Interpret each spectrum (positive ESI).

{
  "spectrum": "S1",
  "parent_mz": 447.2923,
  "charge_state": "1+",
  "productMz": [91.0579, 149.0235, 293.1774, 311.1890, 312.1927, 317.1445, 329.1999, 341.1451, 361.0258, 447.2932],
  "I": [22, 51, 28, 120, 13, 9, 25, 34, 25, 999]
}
The ion is C21H44NaO8+. This ion alone may not settle the call. Observed at 1601 s.

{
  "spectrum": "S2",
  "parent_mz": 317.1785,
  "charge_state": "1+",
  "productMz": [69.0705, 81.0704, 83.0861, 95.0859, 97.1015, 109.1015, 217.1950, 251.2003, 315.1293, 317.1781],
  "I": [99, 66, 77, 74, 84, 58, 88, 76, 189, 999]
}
Fragments with one fitting formula: 109.1015 C8H13+, 97.1015 C7H13+, 95.0859 C7H11+, 83.0861 C6H11+, 81.0704 C6H9+, 69.0705 C5H9+. No confident formula. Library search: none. Observed at 1599 s.

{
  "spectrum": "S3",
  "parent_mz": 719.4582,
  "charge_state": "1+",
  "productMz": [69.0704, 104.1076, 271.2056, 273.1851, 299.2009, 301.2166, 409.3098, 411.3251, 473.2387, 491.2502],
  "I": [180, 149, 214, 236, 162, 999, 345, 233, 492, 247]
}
Fragments with one fitting formula: 104.1076 C5H14NO+, 69.0704 C5H9+. No confident formula. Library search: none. Observed at 1490 s.

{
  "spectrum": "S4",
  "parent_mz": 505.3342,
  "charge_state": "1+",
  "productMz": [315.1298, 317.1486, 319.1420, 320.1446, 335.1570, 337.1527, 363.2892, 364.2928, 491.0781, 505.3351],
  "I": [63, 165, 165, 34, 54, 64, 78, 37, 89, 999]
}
Tentative composition C24H50NaO9+. This ion alone may not settle the call. Observed at 1601 s.

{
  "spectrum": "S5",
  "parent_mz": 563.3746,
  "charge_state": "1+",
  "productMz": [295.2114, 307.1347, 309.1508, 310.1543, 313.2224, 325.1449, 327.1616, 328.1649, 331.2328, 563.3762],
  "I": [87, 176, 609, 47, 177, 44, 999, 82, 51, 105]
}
Tentative composition C27H56NaO10+. This ion alone may not settle the call. Observed at 1605 s.

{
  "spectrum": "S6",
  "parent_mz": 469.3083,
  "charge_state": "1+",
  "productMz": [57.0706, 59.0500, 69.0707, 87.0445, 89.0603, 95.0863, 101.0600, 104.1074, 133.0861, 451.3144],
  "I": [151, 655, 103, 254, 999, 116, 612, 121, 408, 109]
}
Fragments with one fitting formula: 133.0861 C6H13O3+, 104.1074 C5H14NO+, 101.0600 C5H9O2+, 95.0863 C7H11+, 89.0603 C4H9O2+, 87.0445 C4H7O2+, 69.0707 C5H9+, 57.0706 C4H9+. No confident formula. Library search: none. Observed at 1587 s.

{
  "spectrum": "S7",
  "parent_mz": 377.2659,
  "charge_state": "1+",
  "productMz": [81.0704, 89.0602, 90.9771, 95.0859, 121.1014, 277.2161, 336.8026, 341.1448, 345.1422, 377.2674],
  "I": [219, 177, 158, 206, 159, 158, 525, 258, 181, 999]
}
Fragments with one fitting formula: 121.1014 C9H13+, 95.0859 C7H11+, 89.0602 C4H9O2+, 81.0704 C6H9+. No confident formula. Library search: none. Observed at 1587 s.

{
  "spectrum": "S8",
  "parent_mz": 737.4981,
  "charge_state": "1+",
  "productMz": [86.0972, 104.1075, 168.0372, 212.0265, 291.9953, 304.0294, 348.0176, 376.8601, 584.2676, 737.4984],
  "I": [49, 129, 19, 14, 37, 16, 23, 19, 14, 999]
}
Fragments with one fitting formula: 104.1075 C5H14NO+, 86.0972 C5H12N+. No confident formula. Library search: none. Observed at 1537 s.

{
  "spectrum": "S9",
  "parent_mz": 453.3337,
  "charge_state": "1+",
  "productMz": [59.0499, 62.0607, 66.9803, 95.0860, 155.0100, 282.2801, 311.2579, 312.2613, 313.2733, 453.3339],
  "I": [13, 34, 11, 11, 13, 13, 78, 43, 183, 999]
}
Fragments with one fitting formula: 95.0860 C7H11+, 62.0607 C2H8NO+. No confident formula. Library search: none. Observed at 1586 s.

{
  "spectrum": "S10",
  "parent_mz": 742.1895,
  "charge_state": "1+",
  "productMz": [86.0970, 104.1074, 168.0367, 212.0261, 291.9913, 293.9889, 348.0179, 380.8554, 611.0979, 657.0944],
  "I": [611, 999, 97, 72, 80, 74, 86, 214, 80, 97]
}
Fragments with one fitting formula: 104.1074 C5H14NO+, 86.0970 C5H12N+. No confident formula. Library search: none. Observed at 1541 s.

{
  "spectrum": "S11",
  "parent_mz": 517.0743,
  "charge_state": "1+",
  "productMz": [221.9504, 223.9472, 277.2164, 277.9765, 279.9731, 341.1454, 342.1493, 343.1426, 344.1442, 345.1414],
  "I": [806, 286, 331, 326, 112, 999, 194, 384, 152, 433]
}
No confident formula. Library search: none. Observed at 1592 s.

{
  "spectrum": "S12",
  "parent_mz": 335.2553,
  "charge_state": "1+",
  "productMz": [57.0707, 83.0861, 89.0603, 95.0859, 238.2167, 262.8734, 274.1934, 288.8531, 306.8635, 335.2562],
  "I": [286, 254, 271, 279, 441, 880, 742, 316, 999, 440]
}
Fragments with one fitting formula: 95.0859 C7H11+, 89.0603 C4H9O2+, 83.0861 C6H11+. No confident formula. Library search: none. Observed at 1575 s.

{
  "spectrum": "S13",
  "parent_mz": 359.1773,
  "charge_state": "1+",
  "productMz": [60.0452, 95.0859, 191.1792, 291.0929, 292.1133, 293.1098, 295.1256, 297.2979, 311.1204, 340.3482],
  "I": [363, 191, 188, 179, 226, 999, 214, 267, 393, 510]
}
Fragments with one fitting formula: 95.0859 C7H11+. No confident formula. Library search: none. Observed at 1514 s.

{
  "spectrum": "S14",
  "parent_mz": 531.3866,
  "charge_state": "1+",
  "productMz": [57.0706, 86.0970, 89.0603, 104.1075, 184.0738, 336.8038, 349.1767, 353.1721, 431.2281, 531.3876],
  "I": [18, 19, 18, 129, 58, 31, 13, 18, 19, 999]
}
Fragments with one fitting formula: 104.1075 C5H14NO+, 89.0603 C4H9O2+, 86.0970 C5H12N+, 57.0706 C4H9+. No confident formula. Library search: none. Observed at 1537 s.

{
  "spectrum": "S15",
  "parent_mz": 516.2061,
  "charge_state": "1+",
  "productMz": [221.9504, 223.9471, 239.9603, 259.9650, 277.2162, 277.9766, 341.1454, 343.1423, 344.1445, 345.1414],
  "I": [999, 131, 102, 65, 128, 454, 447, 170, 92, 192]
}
Ranked ion formulas (unconfirmed): C22H39NNaO7S2+, score 0.11. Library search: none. Observed at 1589 s.

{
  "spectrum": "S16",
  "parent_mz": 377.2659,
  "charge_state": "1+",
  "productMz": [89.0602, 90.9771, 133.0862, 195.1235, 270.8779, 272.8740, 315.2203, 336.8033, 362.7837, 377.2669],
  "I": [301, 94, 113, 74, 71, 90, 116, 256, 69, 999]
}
Fragments with one fitting formula: 133.0862 C6H13O3+, 89.0602 C4H9O2+. No confident formula. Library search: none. Observed at 1480 s.

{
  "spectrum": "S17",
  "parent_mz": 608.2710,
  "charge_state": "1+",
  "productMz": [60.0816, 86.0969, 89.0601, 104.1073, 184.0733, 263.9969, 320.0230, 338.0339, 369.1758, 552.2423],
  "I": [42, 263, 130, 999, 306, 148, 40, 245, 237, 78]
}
Fragments with one fitting formula: 104.1073 C5H14NO+, 89.0601 C4H9O2+, 86.0969 C5H12N+. No confident formula. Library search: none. Observed at 1542 s.

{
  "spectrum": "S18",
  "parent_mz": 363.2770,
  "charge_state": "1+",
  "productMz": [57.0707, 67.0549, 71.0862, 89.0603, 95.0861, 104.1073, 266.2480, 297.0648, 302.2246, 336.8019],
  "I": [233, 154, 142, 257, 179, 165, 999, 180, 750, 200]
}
Fragments with one fitting formula: 104.1073 C5H14NO+, 95.0861 C7H11+, 89.0603 C4H9O2+, 71.0862 C5H11+, 67.0549 C5H7+. No confident formula. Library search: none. Observed at 1540 s.

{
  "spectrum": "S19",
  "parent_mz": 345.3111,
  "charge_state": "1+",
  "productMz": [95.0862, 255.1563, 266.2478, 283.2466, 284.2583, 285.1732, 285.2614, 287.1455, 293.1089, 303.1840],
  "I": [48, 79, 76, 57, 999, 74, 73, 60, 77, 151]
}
Ranked ion formulas (unconfirmed): C19H41N2O3+, score 0.38. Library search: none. Observed at 1519 s.

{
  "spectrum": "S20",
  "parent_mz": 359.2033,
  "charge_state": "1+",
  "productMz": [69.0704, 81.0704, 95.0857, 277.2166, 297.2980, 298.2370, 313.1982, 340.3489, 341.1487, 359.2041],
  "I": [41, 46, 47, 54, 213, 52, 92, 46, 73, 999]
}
Mass differences fit CH2O2 to 313.1982. Fragments with one fitting formula: 95.0857 C7H11+, 81.0704 C6H9+, 69.0704 C5H9+. No confident formula. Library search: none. Observed at 1596 s.

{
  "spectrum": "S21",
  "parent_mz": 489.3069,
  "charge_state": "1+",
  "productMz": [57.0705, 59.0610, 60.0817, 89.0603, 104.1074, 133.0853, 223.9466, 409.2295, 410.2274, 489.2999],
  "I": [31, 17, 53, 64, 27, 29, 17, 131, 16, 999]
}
Fragments with one fitting formula: 104.1074 C5H14NO+, 89.0603 C4H9O2+, 59.0610 C2H7N2+, 57.0705 C4H9+. No confident formula. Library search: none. Observed at 1490 s.

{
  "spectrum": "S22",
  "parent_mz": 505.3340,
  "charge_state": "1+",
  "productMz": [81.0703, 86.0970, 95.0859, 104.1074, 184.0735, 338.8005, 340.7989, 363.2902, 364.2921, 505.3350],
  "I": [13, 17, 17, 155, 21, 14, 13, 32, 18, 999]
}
Fragments with one fitting formula: 104.1074 C5H14NO+, 95.0859 C7H11+, 86.0970 C5H12N+, 81.0703 C6H9+. No confident formula. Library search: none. Observed at 1488 s.

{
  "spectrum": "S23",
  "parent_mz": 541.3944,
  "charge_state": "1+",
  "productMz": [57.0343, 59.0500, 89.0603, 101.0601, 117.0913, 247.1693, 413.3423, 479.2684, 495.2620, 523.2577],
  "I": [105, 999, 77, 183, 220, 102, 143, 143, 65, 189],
  "label": ["C3H5O+", "C3H7O+", "C4H9O2+", "C5H9O2+", "C6H13O2+", "C16H23O2+", "", "", "", ""]
}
Likely PPG (9), CC(O)COC(C)COC(C)COC(C)COC(C)COC(C)COC(C)COC(C)COC(C)CO or a close isomer (C27H56O10, [M+H]+). Class: Organooxygen compounds. Observed at 1586 s.
Candidates for C27H56O10 [M+H]+, with the chance of each: PPG (9), CC(O)COC(C)COC(C)COC(C)COC(C)COC(C)COC(C)COC(C)COC(C)CO, p=44%; none of these, p=56%

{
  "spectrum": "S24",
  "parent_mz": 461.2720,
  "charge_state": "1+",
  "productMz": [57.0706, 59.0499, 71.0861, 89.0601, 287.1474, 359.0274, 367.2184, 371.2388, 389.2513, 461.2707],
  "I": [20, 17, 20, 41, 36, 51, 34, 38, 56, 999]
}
Fragments with one fitting formula: 89.0601 C4H9O2+, 71.0861 C5H11+, 59.0499 C3H7O+, 57.0706 C4H9+. No confident formula. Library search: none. Observed at 1579 s.

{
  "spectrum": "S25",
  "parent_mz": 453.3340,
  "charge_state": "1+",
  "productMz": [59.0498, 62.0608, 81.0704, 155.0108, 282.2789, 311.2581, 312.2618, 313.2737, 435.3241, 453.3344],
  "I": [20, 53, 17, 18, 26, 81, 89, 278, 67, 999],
  "label": ["C3H7O+", "", "C6H9+", "C3H8O5P+", "", "", "", "C19H37O3+", "C23H48O5P+", "precursor"]
}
Tentative composition C23H50O6P+. Possibly formed in the source. Observed at 1558 s.

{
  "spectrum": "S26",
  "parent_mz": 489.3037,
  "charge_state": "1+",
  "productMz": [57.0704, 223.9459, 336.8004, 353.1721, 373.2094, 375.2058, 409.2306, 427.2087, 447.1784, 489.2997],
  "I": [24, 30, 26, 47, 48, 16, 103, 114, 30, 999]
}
Fragments with one fitting formula: 57.0704 C4H9+. No confident formula. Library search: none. Observed at 1527 s.

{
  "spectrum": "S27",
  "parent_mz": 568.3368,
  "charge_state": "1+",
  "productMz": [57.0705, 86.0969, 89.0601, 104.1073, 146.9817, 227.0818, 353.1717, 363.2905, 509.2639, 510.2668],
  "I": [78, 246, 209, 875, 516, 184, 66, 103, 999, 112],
  "label": ["C4H9+", "C5H12N+", "", "C5H14NO+", "C2H5NaO4P+", "C9H17NaO3P+", "C13H31NaO7P+", "C23H39O3+", "C25H43NaO7P+", ""]
}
Likely formula C28H52NO7P ([M+Na]+, ion C28H52NNaO7P+). Class: Glycerophospholipids. Observed at 1518 s.

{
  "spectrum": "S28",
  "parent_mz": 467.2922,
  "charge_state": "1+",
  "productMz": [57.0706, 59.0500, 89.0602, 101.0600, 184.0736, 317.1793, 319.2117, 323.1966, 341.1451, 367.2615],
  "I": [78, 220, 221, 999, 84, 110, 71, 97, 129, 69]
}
Fragments with one fitting formula: 101.0600 C5H9O2+, 89.0602 C4H9O2+, 57.0706 C4H9+. No confident formula. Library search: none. Observed at 1593 s.

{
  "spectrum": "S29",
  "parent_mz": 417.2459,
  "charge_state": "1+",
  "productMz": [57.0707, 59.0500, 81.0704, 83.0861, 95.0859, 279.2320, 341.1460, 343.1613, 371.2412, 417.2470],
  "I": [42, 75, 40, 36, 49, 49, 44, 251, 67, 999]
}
Mass differences fit CH2O2 to 371.2412. Fragments with one fitting formula: 95.0859 C7H11+, 83.0861 C6H11+, 81.0704 C6H9+. No confident formula. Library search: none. Observed at 1575 s.

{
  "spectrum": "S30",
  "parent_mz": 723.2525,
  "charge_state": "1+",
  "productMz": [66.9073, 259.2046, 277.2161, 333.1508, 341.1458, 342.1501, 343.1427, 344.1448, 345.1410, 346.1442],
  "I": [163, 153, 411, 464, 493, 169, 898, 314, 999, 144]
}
Ranked ion formulas (unconfirmed): C38H40N2NaO11+, score 0.15. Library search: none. Observed at 1595 s.

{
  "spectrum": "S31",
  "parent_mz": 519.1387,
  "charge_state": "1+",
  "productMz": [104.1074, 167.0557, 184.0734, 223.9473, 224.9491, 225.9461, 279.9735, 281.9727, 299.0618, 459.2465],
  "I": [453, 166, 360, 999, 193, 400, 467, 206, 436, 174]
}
Reads as siloxane background ion. A better scan would help confirm this. Observed at 1559 s.

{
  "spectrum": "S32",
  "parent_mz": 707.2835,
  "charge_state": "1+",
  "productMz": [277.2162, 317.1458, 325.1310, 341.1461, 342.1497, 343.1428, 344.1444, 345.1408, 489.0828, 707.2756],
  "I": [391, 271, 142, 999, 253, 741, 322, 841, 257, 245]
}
No confident formula. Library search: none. Observed at 1606 s.

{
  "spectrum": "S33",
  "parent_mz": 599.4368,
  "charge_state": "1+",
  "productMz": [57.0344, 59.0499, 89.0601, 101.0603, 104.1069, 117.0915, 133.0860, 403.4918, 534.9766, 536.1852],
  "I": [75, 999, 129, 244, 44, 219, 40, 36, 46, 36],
  "label": ["C3H5O+", "C3H7O+", "C4H9O2+", "C5H9O2+", "", "C6H13O2+", "C6H13O3+", "", "", ""]
}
Tentatively CC(O)COC(C)COC(C)COC(C)COC(C)COCC(C)OCC(C)OCC(C)OCC(C)OCC(C)O or a related isomer (C30H62O11, [M+H]+). Class: Organooxygen compounds. Observed at 1582 s.
Candidates for C30H62O11 [M+H]+, with the chance of each: PPG (10), CC(O)COC(C)COC(C)COC(C)COC(C)COC(C)COC(C)COC(C)COC(C)COC(C)CO, p=30%; CC(O)COC(C)COC(C)COC(C)COC(C)COCC(C)OCC(C)OCC(C)OCC(C)OCC(C)O, p=13%; none of these, p=57%

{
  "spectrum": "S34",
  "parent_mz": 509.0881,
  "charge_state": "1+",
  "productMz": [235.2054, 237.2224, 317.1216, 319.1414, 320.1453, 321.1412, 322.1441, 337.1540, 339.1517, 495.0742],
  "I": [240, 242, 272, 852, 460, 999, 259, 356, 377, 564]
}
No confident formula. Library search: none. Observed at 1605 s.

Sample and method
Sample origin: Bathymodiolus azoricus
Mass spectrometer: Q Exactive
Preparation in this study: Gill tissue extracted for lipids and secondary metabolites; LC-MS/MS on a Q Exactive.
Material: gill tissue
Data set: Bathymodiolus comp
